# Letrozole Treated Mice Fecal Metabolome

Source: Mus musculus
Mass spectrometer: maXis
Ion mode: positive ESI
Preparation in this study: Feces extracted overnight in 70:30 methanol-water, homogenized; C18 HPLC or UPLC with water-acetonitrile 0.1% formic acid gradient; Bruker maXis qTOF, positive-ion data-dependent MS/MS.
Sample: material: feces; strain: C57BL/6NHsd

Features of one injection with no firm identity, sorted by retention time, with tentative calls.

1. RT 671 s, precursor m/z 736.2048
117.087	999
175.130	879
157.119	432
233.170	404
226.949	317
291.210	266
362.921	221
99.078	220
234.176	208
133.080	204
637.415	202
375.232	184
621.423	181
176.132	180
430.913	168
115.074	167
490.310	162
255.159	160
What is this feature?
No formula scored well. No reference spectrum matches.

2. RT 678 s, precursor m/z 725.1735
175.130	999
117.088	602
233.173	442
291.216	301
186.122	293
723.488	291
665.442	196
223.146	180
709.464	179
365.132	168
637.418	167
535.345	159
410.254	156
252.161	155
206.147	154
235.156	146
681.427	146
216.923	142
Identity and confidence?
No formula scored well. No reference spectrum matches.

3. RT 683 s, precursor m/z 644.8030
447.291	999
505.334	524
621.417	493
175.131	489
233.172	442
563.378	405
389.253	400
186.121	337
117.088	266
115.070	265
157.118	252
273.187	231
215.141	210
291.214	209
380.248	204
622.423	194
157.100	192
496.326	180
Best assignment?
By mass alone: 157.100 C12H13+. No formula scored well. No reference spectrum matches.

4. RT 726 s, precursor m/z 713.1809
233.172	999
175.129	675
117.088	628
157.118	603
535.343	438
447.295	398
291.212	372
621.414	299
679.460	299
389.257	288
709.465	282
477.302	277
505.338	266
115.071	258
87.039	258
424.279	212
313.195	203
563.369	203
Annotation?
No formula scored well. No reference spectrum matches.

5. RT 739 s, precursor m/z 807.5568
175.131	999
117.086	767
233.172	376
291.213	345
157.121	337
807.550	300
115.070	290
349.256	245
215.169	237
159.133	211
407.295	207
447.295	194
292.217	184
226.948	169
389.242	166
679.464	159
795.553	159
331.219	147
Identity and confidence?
By mass alone: 157.121 C9H17O2+. No formula scored well. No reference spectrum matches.

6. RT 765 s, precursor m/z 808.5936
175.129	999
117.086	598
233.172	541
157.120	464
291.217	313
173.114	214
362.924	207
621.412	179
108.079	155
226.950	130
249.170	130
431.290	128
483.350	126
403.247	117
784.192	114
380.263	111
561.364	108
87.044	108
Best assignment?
By mass alone: 108.079 C7H10N+, 87.044 C4H7O2+. No formula scored well. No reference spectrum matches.

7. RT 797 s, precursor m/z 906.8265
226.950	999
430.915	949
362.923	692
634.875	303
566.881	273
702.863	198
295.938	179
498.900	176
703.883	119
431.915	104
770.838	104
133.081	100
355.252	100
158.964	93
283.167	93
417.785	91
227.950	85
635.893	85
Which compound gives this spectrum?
Likely salt cluster ion: C13H13O26Na14+. Estimated probability 0.64.
